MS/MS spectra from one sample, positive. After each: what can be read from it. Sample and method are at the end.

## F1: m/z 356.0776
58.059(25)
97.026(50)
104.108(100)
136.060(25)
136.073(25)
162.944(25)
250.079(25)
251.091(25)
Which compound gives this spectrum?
Low-mass fragments fit 104.108 C5H14NO+. Formula candidates: C13H19NNaO7S+ 0.27. RT = 378 s

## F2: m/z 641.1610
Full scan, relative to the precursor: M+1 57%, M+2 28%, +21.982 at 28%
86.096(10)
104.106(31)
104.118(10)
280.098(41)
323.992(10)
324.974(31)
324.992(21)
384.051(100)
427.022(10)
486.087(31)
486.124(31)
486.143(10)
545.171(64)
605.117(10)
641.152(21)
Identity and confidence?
Low-mass fragments fit 104.118 C4H14N3+, 104.106 C5H14NO+, 86.096 C5H12N+. RT = 378 s

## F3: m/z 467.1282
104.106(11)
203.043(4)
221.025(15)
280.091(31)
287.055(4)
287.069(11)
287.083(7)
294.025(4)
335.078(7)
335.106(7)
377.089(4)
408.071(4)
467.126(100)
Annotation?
Low-mass fragments fit 104.106 C5H14NO+. Formula candidates: C20H23N2O11+ 0.29. RT = 378 s

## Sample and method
Organism or sample type: Homo sapiens
MS platform: ABI Sciex 6600 TripleTOF
Run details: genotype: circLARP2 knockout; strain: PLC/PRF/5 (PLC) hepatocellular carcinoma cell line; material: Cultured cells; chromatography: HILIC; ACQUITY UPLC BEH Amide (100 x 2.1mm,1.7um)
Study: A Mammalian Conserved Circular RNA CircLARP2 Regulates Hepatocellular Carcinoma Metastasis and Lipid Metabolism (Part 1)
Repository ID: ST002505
